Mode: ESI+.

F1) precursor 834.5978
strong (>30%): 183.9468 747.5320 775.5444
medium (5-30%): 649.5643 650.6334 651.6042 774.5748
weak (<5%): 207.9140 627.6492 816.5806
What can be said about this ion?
Best ion formula, uncertain: C48H85NO8P+. This scan alone may not settle the call. Observed at 3264 s.

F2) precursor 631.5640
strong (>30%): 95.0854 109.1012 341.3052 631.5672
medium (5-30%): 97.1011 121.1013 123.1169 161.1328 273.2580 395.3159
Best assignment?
Ion C41H75O4+, likely [M+H-H2O]+ of C41H76O5; structure open. Likely class: Glycerolipids. Confidence 0.91. Observed at 3265 s.
Assigned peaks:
- m/z 631.5672 C41H75O4+ precursor
- m/z 395.3159 C24H43O4+
- m/z 341.3052 C21H41O3+
- m/z 273.2580 C20H33+
- m/z 161.1328 C12H17+
- m/z 123.1169 C9H15+
- m/z 121.1013 C9H13+
- m/z 109.1012 C8H13+
- m/z 97.1011 C7H13+
- m/z 95.0854 C7H11+

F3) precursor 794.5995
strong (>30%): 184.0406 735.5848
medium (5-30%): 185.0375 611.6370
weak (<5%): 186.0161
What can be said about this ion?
Best ion formula, uncertain: C46H85NO7P+. This scan alone may not settle the call. Confidence 0.69. Observed at 3266 s.
Assigned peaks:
- m/z 185.0375 C8H10O3P+
- m/z 184.0406 C11H6NO2+

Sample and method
Organism or sample type: Homo sapiens
Mass spectrometer: LTQ Orbitrap Velos
This injection: material: Calu-3 2B4 cells; method: lipidomics, positive mode; time: 24 hours; treatment: MERS-CoV delta35 mutant infection
Title: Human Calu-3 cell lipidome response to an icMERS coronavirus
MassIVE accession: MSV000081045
